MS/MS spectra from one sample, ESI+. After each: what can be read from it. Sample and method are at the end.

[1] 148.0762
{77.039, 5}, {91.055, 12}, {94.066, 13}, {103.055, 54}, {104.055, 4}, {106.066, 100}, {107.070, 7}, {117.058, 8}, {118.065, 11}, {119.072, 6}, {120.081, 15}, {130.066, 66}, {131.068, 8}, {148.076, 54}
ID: Likely O=C1CCc2ccccc2N1 (C9H9NO, [M+H]+). Retention 207 s.
Structure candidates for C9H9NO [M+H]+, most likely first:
O=C1CCc2ccccc2N1: 0.73
1,4-dihydroquinolin-3-ol, OC1=CNc2ccccc2C1: 0.05
something else: 0.22
Annotated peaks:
77.039 C6H5+ phenyl
91.055 C7H7+ benzyl/tropylium
94.066 C6H8N+ (loss of C3H2O)
103.055 C8H7+ (loss of CH3NO)
106.066 C7H8N+ (loss of C2H2O)
118.065 C8H8N+ (loss of CH2O)
120.081 C8H10N+ (loss of CO)
130.066 C9H8N+ (loss of H2O)
148.076 precursor

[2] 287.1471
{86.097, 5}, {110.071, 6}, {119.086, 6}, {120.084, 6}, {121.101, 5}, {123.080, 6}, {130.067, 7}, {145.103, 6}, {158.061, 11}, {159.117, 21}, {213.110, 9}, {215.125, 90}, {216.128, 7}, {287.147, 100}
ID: Best ion formula, uncertain: C12H24NaO6+. This scan alone may not settle the call. Retention 207 s.
Annotated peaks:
119.086 C9H11+
121.101 C9H13+
123.080 C8H11O+
145.103 C11H13+
213.110 C9H18NaO4+ (loss of C3H6O2)
215.125 C9H20NaO4+ (loss of C3H4O2)
287.147 precursor

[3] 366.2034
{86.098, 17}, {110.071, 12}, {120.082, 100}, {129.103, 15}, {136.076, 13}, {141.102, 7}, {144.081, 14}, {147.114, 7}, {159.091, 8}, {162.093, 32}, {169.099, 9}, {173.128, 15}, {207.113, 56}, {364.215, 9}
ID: Ion C18H28N3O5+, likely [M+H]+ of C18H27N3O5; structure open. Class: Polypeptides. Retention 207 s.
Structure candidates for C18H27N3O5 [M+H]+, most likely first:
Ser-Phe-Leu, CC(C)CC(NC(=O)C(Cc1ccccc1)NC(=O)C(N)CO)C(=O)O: 0.07
Ser-Phe-Ile, CCC(C)C(NC(=O)C(Cc1ccccc1)NC(=O)C(N)CO)C(=O)O: 0.03
something else: 0.90
Annotated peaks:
110.071 C5H8N3+
120.082 C8H10N+
129.103 C6H13N2O+
136.076 C8H10NO+
141.102 C7H13N2O+
144.081 C10H10N+
147.114 C6H15N2O2+
162.093 C10H12NO+
173.128 C8H17N2O2+
207.113 C11H15N2O2+

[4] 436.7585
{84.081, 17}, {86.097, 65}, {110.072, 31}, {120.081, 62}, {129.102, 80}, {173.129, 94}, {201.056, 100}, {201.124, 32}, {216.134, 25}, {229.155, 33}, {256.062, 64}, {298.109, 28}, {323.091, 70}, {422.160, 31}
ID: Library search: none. No formula scored well. Small ions: 120.081 C8H10N+, 86.097 C5H12N+, 84.081 C5H10N+. Commonly read as 120.081 (phenylalanine immonium), 86.097 (leucine or isoleucine immonium), 84.081 (lysine or pipecolate immonium), though other structures fit. Retention 208 s.

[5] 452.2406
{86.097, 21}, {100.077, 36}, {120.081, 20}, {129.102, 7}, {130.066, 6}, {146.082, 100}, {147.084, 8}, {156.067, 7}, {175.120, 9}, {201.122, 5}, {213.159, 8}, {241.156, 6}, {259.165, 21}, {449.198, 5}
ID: Ion C22H34N3O7+, likely [M+H]+ of C22H33N3O7; structure open. Retention 210 s.
Annotated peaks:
86.097 C5H12N+
100.077 C5H10NO+
120.081 C8H10N+
130.066 C9H8N+
146.082 C6H12NO3+
241.156 C12H21N2O3+
259.165 C12H23N2O4+

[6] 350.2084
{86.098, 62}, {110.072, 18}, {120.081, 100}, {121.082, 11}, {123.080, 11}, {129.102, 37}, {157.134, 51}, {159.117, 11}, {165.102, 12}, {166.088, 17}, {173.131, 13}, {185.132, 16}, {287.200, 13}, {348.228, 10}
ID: [M+H]+ of C18H27N3O4; a weak lead is Ala-Leu-Phe, CC(C)CC(NC(=O)C(C)N)C(=O)NC(Cc1ccccc1)C(=O)O or something close to it. Retention 212 s.
Structure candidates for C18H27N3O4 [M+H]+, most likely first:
Leu-Ala-Phe, CC(C)CC(N)C(=O)NC(C)C(=O)NC(Cc1ccccc1)C(=O)O: 0.20
Ala-Leu-Phe, CC(C)CC(NC(=O)C(C)N)C(=O)NC(Cc1ccccc1)C(=O)O: 0.14
Ala-Phe-Leu, CC(C)CC(NC(=O)C(Cc1ccccc1)NC(=O)C(C)N)C(=O)O: 0.09
Ala-Ile-Phe, CCC(C)C(NC(=O)C(C)N)C(=O)NC(Cc1ccccc1)C(=O)O: 0.08
Ile-Ala-Phe, CCC(C)C(N)C(=O)NC(C)C(=O)NC(Cc1ccccc1)C(=O)O: 0.07
something else: 0.42
Annotated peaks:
86.098 C5H12N+
110.072 C5H8N3+
120.081 C8H10N+
123.080 C8H11O+
129.102 C6H13N2O+
157.134 C8H17N2O+
159.117 C12H15+
165.102 C9H13N2O+
166.088 C9H12NO2+

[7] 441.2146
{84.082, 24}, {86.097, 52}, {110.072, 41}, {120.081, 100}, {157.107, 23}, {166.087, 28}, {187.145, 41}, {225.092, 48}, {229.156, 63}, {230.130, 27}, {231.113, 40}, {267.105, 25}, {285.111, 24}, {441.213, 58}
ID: Best ion formula, uncertain: C23H29N4O5+. Retention 212 s.
Annotated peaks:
84.082 C5H10N+
86.097 C5H12N+
110.072 C5H8N3+
120.081 C8H10N+
166.087 C9H12NO2+
187.145 C9H19N2O2+
225.092 C15H13O2+
229.156 C11H21N2O3+
230.130 C13H16N3O+
231.113 C13H15N2O2+
267.105 C20H13N+•
285.111 C15H15N3O3+•
441.213 precursor

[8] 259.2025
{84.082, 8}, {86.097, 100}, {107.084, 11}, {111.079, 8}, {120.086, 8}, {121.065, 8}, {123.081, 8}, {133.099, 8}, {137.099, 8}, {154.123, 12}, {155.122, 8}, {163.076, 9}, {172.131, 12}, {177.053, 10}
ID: Ion C13H27N2O3+, likely [M+H]+ of C13H26N2O3; structure open. Class: Carboxylic acids and derivatives. Retention 214 s.
Structure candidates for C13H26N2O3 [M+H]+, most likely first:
Leu-leu-ome, COC(=O)C(CC(C)C)NC(=O)C(N)CC(C)C: 0.06
CCC(C)C(NC(=O)C(N)CC(C)C)C(=O)OC (in silico): 0.05
something else: 0.89
Annotated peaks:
84.082 C5H10N+
86.097 C5H12N+
121.065 C8H9O+
123.081 C8H11O+
154.123 C9H16NO+

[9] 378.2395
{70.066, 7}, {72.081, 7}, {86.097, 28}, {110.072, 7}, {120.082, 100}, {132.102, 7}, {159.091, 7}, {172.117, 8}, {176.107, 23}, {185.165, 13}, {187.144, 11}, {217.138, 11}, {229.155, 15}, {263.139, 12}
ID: [M+H]+ of C20H31N3O4; a weak lead is Ile-Phe-Val, CCC(C)C(N)C(=O)NC(Cc1ccccc1)C(=O)NC(C(=O)O)C(C)C or something close to it. Retention 214 s.
Annotated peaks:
70.066 C4H8N+
72.081 C4H10N+
86.097 C5H12N+
110.072 C5H8N3+
120.082 C8H10N+
132.102 C6H14NO2+
176.107 C11H14NO+
185.165 C10H21N2O+
187.144 C9H19N2O2+
229.155 C11H21N2O3+
263.139 C14H19N2O3+

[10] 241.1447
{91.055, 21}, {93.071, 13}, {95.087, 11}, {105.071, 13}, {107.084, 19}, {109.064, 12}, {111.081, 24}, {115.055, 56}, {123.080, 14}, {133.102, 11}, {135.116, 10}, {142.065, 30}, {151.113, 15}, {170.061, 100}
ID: Best ion formula, uncertain: C13H21O4+. This spectrum alone may not be enough to confirm it. Retention 216 s.
Annotated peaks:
91.055 C7H7+
93.071 C7H9+
95.087 C7H11+
105.071 C8H9+
111.081 C7H11O+
115.055 C9H7+
123.080 C8H11O+
133.102 C10H13+
151.113 C10H15O+ (loss of C3H6O3)

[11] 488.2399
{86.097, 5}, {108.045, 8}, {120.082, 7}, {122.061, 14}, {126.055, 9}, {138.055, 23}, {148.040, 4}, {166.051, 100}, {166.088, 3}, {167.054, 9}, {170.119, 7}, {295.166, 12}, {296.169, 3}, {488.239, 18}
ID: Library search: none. No formula scored well. Small ions: 120.082 C8H10N+, 86.097 C5H12N+. Retention 218 s.

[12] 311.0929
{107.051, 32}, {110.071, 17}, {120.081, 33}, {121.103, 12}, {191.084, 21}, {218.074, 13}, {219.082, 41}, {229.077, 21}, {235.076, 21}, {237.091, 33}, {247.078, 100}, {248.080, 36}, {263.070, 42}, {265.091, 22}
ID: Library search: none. No formula scored well. Mass differences fit CH2O2 + H2O to 247.078, C2H2O3 to 237.091. Small ions: 121.103 C9H13+, 107.051 C7H7O+. Retention 219 s.

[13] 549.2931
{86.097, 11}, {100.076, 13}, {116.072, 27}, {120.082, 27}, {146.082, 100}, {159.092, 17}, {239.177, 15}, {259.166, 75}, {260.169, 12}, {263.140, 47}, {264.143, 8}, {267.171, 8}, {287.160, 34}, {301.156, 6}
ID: Best ion formula, uncertain: C27H41N4O8+. Retention 220 s.
Annotated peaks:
86.097 C5H12N+
100.076 C5H10NO+
116.072 C5H10NO2+
120.082 C8H10N+
146.082 C6H12NO3+
159.092 C10H11N2+
239.177 C13H23N2O2+
259.166 C12H23N2O4+
263.140 C14H19N2O3+
267.171 C14H23N2O3+
287.160 C13H23N2O5+
301.156 C17H21N2O3+

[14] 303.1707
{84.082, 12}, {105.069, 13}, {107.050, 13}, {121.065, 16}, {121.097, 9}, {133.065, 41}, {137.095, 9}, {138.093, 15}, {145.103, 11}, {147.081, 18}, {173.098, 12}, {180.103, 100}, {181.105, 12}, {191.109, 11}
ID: Ion C17H23N2O3+, likely [M+H]+ of C17H22N2O3; structure open. This scan alone may not settle the call. Retention 221 s.
Annotated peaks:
107.050 C7H7O+
121.065 C8H9O+
121.097 C4H13N2O2+
133.065 C9H9O+
138.093 C8H12NO+
145.103 C11H13+
147.081 C10H11O+
180.103 C10H14NO2+
191.109 C12H15O2+

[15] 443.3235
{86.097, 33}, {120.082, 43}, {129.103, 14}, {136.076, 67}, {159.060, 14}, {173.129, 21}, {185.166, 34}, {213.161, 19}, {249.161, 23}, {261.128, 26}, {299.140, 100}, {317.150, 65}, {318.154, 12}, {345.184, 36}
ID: The ion is C22H43N4O5+. This scan alone may not settle the call. Some main peaks are unassigned, so the spectrum may be mixed. Retention 222 s.

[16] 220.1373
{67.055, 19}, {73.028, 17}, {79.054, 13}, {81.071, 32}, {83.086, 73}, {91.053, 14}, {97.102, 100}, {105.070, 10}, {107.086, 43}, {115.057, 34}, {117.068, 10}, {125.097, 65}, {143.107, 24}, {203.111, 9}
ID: Best ion formula, uncertain: C10H22NO2S+. This spectrum alone may not be enough to confirm it. Retention 223 s.
Annotated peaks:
67.055 C5H7+
73.028 C3H5O2+
79.054 C6H7+
81.071 C6H9+
83.086 C6H11+
97.102 C7H13+
105.070 C8H9+
107.086 C8H11+
115.057 C6H11S+
125.097 C8H13O+ (loss of C2H9NOS)
143.107 C8H15O2+ (loss of C2H7NS)
203.111 C10H19O2S+ (loss of NH3)

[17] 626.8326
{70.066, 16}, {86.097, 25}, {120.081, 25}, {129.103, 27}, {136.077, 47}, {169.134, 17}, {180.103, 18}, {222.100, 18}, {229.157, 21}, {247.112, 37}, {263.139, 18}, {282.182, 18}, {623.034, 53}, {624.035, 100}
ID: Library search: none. No formula scored well. Small ions: 120.081 C8H10N+, 86.097 C5H12N+, 70.066 C4H8N+. Commonly read as 120.081 (phenylalanine immonium), 86.097 (leucine or isoleucine immonium), 70.066 (proline immonium), though other structures fit. Retention 224 s.

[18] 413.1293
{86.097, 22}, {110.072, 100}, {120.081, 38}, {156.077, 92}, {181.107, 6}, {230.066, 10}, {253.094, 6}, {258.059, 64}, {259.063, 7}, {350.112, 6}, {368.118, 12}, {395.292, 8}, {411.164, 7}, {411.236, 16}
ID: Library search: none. Candidate ion formulas, none certain: C20H21N4O4S+ (85% of fragment height). Small ions: 120.081 C8H10N+, 86.097 C5H12N+. Commonly read as 120.081 (phenylalanine immonium), 86.097 (leucine or isoleucine immonium), though other structures fit. Retention 225 s.

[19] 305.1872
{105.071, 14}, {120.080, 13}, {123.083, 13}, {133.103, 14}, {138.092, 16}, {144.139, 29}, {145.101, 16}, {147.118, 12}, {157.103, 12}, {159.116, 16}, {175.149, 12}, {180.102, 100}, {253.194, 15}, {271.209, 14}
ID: Best ion formula, uncertain: C17H25N2O3+. This scan alone may not settle the call. Retention 226 s.
Annotated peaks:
105.071 C8H9+
138.092 C8H12NO+
144.139 C8H18NO+
145.101 C11H13+
147.118 C11H15+
175.149 C13H19+
180.102 C10H14NO2+

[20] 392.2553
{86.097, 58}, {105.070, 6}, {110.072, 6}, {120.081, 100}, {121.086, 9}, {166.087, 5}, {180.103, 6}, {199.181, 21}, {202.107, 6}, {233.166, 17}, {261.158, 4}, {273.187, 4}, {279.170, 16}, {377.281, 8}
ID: [M+H]+ of C21H33N3O4; a weak lead is Leu-Ile-Phe, CCC(C)C(NC(=O)C(N)CC(C)C)C(=O)NC(Cc1ccccc1)C(=O)O or something close to it. Retention 228 s.
Structure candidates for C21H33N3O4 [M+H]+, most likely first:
Leu-Leu-Phe, CC(C)CC(N)C(=O)NC(CC(C)C)C(=O)NC(Cc1ccccc1)C(=O)O: 0.23
Ile-Leu-Phe, CCC(C)C(N)C(=O)NC(CC(C)C)C(=O)NC(Cc1ccccc1)C(=O)O: 0.04
Leu-Ile-Phe, CCC(C)C(NC(=O)C(N)CC(C)C)C(=O)NC(Cc1ccccc1)C(=O)O: 0.03
something else: 0.70
Annotated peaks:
86.097 C5H12N+
105.070 C8H9+
110.072 C5H8N3+
120.081 C8H10N+
166.087 C9H12NO2+
180.103 C10H14NO2+
199.181 C11H23N2O+
202.107 C9H16NO4+
233.166 C14H21N2O+
273.187 C18H25O2+
279.170 C15H23N2O3+

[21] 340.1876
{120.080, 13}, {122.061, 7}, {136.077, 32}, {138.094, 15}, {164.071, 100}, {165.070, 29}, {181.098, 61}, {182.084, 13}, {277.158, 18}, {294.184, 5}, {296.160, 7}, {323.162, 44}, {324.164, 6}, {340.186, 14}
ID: Best ion formula, uncertain: C16H26N3O5+. This scan alone may not settle the call. Retention 228 s.
Annotated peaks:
120.080 C8H10N+
122.061 C7H8NO+
136.077 C8H10NO+
164.071 C9H10NO2+
165.070 C13H9+
181.098 C9H13N2O2+
182.084 C12H10N2+•
277.158 C15H21N2O3+ (loss of CH5NO2)
294.184 C15H24N3O3+ (loss of CH2O2)
296.160 C14H22N3O4+ (loss of C2H4O)
323.162 C16H23N2O5+ (loss of NH3)
340.186 precursor

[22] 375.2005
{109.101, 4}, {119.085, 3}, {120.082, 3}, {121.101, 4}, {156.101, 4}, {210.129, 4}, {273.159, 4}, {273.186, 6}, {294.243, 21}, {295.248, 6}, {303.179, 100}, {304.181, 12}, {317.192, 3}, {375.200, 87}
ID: Ion C16H32NaO8+, likely [M+Na]+ of C16H32O8; structure open. Class: Carboxylic acids and derivatives. This scan alone may not settle the call. Retention 229 s.
Structure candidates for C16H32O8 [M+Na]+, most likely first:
CCCOCCOCCOCCOCCOCCOCCC(=O)O: 0.08
CC(C)OCCOCCOCCOCCOCCOCCC(=O)O: 0.06
something else: 0.86

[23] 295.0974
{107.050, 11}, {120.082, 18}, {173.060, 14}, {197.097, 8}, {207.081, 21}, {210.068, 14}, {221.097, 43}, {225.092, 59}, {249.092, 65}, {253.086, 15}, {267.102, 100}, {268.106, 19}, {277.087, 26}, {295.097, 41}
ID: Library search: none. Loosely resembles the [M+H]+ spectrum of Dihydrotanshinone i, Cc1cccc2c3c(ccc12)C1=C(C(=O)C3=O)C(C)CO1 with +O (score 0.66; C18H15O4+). Candidate ion formulas, none certain: C18H15O4+ (81% of fragment height); C10H19N2O6S+ (84% of fragment height). If C18H15O4+: peaks explained: 277.087 C18H13O3+, 267.102 C17H15O3+, 253.086 C16H13O3+, 249.092 C17H13O2+, 225.092 C15H13O2+, 221.097 C16H13O+, 207.081 C15H11O+, 197.097 C14H13O+, 173.060 C11H9O2+, 107.050 C7H7O+. Mass differences fit H2O to 277.087, CO to 267.102, CH2O2 to 249.092, C2H2O3 to 221.097. Retention 230 s.

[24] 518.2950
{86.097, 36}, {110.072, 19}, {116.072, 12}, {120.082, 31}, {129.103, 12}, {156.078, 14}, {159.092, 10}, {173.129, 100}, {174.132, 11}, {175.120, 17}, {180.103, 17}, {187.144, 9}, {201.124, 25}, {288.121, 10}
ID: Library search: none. No formula scored well. Small ions: 120.082 C8H10N+, 116.072 C5H10NO2+, 86.097 C5H12N+. Commonly read as 120.082 (phenylalanine immonium), 86.097 (leucine or isoleucine immonium), though other structures fit. Retention 233 s.

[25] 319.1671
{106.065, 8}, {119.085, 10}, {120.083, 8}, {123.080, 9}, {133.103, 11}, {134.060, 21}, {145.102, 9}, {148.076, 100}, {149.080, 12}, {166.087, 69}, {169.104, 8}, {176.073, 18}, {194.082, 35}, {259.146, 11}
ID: Ion C17H23N2O4+, likely [M+H]+ of C17H22N2O4; structure open. Retention 239 s.
Annotated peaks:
106.065 C7H8N+
119.085 C9H11+
133.103 C10H13+
134.060 C8H8NO+
145.102 C11H13+
148.076 C9H10NO+
166.087 C9H12NO2+
194.082 C10H12NO3+
259.146 C15H19N2O2+ (loss of C2H4O2)

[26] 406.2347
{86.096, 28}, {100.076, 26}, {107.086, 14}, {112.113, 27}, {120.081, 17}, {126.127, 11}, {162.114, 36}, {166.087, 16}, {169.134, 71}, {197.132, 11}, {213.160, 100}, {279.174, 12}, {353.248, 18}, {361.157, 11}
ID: Best ion formula, uncertain: C21H32N3O5+. Retention 240 s.
Annotated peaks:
86.096 C5H12N+
100.076 C5H10NO+
107.086 C8H11+
112.113 C7H14N+
120.081 C8H10N+
126.127 C8H16N+
162.114 C7H16NO3+
166.087 C9H12NO2+
169.134 C9H17N2O+
197.132 C15H17+
213.160 C11H21N2O2+

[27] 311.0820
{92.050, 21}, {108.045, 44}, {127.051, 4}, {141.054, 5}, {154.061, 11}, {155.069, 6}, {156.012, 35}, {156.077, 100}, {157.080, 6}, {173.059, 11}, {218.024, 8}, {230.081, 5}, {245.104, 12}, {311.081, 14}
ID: Likely Sulfadimethoxine, COc1cc(NS(=O)(=O)c2ccc(N)cc2)nc(OC)n1 (C12H14N4O4S, [M+H]+). Class: Benzene and substituted derivatives. Retention 243 s.
Structure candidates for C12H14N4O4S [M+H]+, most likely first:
Sulfadimethoxine, COc1cc(NS(=O)(=O)c2ccc(N)cc2)nc(OC)n1: 0.79
sulphamoprine, COc1cc(OC)nc(NS(=O)(=O)c2ccc(N)cc2)n1: 0.09
Sulfadoxine, COc1ncnc(NS(=O)(=O)c2ccc(N)cc2)c1OC: 0.05
something else: 0.07
Annotated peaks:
92.050 C6H6N+ (*c1ccc(N)cc1)
108.045 C6H6NO+
127.051 C5H7N2O2+
154.061 C6H8N3O2+ (*Nc1cc(OC)nc(OC)n1)
156.012 C6H6NO2S+ (*S(=O)(=O)c1ccc(N)cc1)
156.077 C6H10N3O2+ (*Nc1cc(OC)nc(OC)n1)
173.059 C9H7N3O+•
218.024 C6H8N3O4S+ (*S(=O)(=O)Nc1cc(OC)nc(OC)n1)
245.104 C12H13N4O2+ (loss of H2O2S)
311.081 precursor

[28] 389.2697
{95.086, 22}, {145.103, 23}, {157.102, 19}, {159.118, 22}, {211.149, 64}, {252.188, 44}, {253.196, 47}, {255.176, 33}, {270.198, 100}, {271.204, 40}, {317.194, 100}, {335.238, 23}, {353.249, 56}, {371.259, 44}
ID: The ion is C24H37O4+. Class: Steroids and steroid derivatives. Retention 243 s.
Annotated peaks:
95.086 C7H11+
145.103 C11H13+
157.102 C12H13+
159.118 C12H15+
211.149 C16H19+
252.188 C19H24+•
253.196 C19H25+
255.176 C18H23O+
270.198 C19H26O+•
335.238 C24H31O+ (loss of 3 H2O)
353.249 C24H33O2+ (loss of 2 H2O)
371.259 C24H35O3+ (loss of H2O)

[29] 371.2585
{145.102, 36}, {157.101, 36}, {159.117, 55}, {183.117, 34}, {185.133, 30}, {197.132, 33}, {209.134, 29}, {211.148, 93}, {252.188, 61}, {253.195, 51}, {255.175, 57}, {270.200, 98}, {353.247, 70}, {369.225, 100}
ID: The ion is C24H35O3+. Retention 243 s.
Annotated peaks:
145.102 C11H13+
157.101 C12H13+
159.117 C12H15+
183.117 C14H15+
185.133 C14H17+
197.132 C15H17+
209.134 C16H17+
211.148 C16H19+
252.188 C19H24+•
253.195 C19H25+
255.175 C18H23O+
270.200 C19H26O+•
353.247 C24H33O2+ (loss of H2O)

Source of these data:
Organism or sample type: Mus musculus
Acquired on: maXis
Preparation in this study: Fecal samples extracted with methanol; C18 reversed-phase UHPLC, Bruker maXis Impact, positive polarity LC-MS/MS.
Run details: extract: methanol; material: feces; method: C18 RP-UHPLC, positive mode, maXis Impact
Data set: SEED Mouse Fecal
